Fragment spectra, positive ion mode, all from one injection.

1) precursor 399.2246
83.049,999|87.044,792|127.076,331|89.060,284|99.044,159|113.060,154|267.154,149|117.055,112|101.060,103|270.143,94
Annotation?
Small ions: 127.076 C7H11O2+, 117.055 C5H9O3+, 113.060 C6H9O2+, 101.060 C5H9O2+, 99.044 C5H7O2+, 89.060 C4H9O2+, 87.044 C4H7O2+, 83.049 C5H7O+. Commonly read as 89.060 (polyethylene glycol unit), though other structures fit. Candidate ion formulas, none certain: C18H31N4O6+ (score 0.13, explains 82%). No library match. Retention time: 159 s.

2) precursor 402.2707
103.076,999 [C5H11O2+]|89.060,896 [C4H9O2+]|133.086,420 [C6H13O3+]|147.102,290 [C7H15O3+]|385.244,207 [C17H37O9+ (loss of NH3)]|177.113,130 [C8H17O4+]|87.044,38|341.218,34
What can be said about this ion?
Likely COCCOCCOCCOCCOCCOCCOCCOCCO (C17H36O9, [M+NH4]+). Estimated probability 0.77. Retention time: 165 s.
Structure candidates for C17H36O9 [M+NH4]+, most likely first: COCCOCCOCCOCCOCCOCCOCCOCCO (77%); other (23%)

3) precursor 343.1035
181.050,999 [C9H9O4+]|81.034,132 [C5H5O+]|325.092,103 [C15H17O8+ (loss of H2O)]|140.047,88|109.029,57 [C6H5O2+]|155.071,56 [C8H11O3+]|85.029,48 [C4H5O2+]|171.066,34|199.060,31
Annotation?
[M+H-H2O]+ of C15H20O10; a weak lead is COc1cc(C(=O)OCC2OC(O)C(O)C(O)C2O)cc(OC)c1O or something close to it. Likely class: Tannins. Estimated probability 0.59. Retention time: 172 s.
Structure candidates for C15H20O10 [M+H-H2O]+, most likely first: COc1cc(C(=O)OCC2OC(O)C(O)C(O)C2O)cc(OC)c1O (59%); Benzoic acid + 1O, 2MeO, O-Hex, COc1cc(C(=O)OC2OC(CO)C(O)C(O)C2O)cc(OC)c1O (5%); other (36%)

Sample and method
Organism listed for the study: Homo sapiens
Acquired on: Q Exactive
Material: surface swab
Extract: ethanol
Setting: house
Dataset: Homechem LCMS data
Tags: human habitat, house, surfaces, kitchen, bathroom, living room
